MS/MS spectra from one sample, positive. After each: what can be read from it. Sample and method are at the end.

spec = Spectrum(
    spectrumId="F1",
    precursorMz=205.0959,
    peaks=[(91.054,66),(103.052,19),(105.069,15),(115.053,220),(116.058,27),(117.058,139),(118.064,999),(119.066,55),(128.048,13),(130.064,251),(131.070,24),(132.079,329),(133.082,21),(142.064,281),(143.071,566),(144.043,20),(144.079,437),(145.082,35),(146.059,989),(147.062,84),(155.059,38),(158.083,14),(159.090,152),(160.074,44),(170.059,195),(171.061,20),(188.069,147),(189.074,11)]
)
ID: Precursor loses NH3 to 188.069, H2O + NH3 to 170.059, CH2O2 to 159.090, C2H5NO2 to 130.064. By mass alone: 91.054 C7H7+. It comes off at 57 s.

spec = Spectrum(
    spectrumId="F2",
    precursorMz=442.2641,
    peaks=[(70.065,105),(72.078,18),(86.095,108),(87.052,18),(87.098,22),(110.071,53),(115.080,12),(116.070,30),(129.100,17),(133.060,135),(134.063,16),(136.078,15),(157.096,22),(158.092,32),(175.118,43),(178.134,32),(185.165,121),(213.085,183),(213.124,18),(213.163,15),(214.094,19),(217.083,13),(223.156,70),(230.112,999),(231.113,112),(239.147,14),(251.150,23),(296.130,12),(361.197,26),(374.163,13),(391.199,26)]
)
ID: By mass alone: 110.071 C5H8N3+, 70.065 C4H8N+. It comes off at 58 s.

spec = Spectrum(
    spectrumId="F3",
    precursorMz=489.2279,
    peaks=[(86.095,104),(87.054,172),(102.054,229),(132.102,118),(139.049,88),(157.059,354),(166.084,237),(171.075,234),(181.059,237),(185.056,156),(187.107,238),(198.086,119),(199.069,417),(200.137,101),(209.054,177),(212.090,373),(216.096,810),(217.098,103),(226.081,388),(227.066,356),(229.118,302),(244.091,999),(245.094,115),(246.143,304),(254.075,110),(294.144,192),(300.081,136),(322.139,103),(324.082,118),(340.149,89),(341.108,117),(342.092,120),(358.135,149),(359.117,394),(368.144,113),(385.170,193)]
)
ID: By mass alone: 139.049 C6H7N2O2+, 132.102 C6H14NO2+. It comes off at 59 s.

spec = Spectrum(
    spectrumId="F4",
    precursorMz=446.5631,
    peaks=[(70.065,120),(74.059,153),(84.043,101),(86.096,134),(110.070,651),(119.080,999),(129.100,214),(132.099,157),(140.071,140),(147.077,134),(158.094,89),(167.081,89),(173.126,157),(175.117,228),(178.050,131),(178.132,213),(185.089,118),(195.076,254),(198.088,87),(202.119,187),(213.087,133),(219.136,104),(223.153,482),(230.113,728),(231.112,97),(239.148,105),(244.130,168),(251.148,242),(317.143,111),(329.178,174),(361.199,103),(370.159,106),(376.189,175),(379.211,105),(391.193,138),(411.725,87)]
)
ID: By mass alone: 167.081 C8H11N2O2+, 147.077 C5H11N2O3+, 140.071 C7H10NO2+, 86.096 C5H12N+, 70.065 C4H8N+. It comes off at 59 s.

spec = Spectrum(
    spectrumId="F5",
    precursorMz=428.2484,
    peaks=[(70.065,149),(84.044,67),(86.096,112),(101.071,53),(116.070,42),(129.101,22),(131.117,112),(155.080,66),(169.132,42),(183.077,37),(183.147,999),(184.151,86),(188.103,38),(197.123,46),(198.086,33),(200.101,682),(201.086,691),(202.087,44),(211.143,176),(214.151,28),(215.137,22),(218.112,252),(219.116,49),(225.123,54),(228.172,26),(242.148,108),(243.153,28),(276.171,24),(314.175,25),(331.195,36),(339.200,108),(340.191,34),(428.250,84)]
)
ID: By mass alone: 101.071 C4H9N2O+, 86.096 C5H12N+, 84.044 C4H6NO+, 70.065 C4H8N+. It comes off at 60 s.

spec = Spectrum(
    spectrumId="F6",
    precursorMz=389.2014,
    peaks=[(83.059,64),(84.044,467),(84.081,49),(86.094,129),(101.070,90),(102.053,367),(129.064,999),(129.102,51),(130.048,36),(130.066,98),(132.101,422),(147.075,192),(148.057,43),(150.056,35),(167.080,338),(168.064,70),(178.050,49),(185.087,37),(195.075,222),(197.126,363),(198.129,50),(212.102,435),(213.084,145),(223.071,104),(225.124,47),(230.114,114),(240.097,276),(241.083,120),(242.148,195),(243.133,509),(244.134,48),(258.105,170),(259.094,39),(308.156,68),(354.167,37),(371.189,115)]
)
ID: Precursor loses H2O to 371.189. By mass alone: 101.070 C4H9N2O+, 84.044 C4H6NO+. It comes off at 61 s.

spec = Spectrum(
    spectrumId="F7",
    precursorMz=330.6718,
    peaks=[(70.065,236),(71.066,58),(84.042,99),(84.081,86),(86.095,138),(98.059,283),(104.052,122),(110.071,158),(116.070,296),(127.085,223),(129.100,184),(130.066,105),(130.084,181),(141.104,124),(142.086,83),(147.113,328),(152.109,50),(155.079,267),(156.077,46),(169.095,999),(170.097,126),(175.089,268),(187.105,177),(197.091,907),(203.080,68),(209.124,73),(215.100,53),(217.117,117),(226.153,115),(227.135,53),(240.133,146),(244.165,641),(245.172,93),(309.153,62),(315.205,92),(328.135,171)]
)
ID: By mass alone: 130.066 C9H8N+, 116.070 C5H10NO2+, 110.071 C5H8N3+, 84.081 C5H10N+, 70.065 C4H8N+. It comes off at 62 s.

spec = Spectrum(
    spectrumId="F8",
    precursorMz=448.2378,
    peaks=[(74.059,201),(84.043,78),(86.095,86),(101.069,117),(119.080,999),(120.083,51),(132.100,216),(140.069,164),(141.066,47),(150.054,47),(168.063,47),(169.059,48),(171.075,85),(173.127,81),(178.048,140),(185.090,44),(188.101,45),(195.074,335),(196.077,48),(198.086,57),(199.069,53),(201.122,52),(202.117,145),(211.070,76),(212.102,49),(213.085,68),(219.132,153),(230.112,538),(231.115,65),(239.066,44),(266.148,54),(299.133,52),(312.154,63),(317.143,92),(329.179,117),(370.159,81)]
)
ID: By mass alone: 171.075 C7H11N2O3+, 84.043 C4H6NO+, 74.059 C3H8NO+. It comes off at 62 s.

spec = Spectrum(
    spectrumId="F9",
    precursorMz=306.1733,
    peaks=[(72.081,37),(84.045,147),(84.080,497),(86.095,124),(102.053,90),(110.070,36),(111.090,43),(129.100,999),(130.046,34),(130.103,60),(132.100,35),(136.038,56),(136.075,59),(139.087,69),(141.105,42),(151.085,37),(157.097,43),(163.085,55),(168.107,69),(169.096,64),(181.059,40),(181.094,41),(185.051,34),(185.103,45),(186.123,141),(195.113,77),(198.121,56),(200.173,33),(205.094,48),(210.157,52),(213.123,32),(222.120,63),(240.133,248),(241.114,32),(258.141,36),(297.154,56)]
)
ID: By mass alone: 84.045 C4H6NO+. It comes off at 69 s.

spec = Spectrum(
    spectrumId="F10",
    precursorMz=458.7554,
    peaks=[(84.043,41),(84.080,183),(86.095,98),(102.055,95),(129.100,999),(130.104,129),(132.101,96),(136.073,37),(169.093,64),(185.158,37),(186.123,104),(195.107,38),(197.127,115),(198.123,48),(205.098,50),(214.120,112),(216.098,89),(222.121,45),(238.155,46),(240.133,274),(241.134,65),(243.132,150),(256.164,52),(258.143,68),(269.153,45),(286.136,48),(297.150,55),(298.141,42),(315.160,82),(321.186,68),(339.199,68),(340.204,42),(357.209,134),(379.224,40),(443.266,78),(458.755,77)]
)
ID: By mass alone: 102.055 C4H8NO2+, 84.080 C5H10N+. It comes off at 70 s.

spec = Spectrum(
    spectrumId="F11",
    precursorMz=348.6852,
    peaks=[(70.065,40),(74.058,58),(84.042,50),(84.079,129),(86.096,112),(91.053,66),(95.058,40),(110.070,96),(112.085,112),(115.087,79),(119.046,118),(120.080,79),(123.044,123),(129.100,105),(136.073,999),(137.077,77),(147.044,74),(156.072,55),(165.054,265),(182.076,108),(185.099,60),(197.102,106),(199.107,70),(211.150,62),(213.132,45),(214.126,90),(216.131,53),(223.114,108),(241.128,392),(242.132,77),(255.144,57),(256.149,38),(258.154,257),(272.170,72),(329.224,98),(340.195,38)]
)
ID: By mass alone: 123.044 C7H7O2+, 115.087 C5H11N2O+, 86.096 C5H12N+. It comes off at 74 s.

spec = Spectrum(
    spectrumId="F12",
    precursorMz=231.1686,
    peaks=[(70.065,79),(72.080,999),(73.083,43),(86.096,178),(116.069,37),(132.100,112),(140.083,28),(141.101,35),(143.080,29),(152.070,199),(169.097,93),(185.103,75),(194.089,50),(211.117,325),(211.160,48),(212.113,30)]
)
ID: By mass alone: 86.096 C5H12N+, 72.080 C4H10N+, 70.065 C4H8N+. It comes off at 76 s.

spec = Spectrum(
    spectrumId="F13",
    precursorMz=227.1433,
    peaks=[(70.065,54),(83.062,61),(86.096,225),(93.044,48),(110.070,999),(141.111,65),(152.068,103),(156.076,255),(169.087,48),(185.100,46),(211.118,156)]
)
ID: Not annotated. It comes off at 78 s.

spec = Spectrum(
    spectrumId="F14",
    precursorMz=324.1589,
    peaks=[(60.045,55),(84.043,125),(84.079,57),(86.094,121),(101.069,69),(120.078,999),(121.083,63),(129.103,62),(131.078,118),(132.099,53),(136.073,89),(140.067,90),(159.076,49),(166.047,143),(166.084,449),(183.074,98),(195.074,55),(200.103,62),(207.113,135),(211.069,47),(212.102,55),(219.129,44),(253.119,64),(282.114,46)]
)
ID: By mass alone: 84.043 C4H6NO+, 60.045 C2H6NO+. It comes off at 81 s.

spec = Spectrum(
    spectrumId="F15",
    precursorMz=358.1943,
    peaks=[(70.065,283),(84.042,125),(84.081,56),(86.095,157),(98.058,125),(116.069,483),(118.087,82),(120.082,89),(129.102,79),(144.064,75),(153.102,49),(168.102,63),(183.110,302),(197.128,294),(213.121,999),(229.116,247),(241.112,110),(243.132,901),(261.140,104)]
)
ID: By mass alone: 118.087 C5H12NO2+, 84.081 C5H10N+, 70.065 C4H8N+. It comes off at 89 s.

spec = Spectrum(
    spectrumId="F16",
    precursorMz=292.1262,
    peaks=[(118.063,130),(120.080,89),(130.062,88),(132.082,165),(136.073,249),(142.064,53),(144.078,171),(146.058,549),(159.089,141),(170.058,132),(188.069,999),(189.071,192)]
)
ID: Unassigned. It comes off at 92 s.

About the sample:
Organism or sample type: Mus musculus
MS platform: impact
Study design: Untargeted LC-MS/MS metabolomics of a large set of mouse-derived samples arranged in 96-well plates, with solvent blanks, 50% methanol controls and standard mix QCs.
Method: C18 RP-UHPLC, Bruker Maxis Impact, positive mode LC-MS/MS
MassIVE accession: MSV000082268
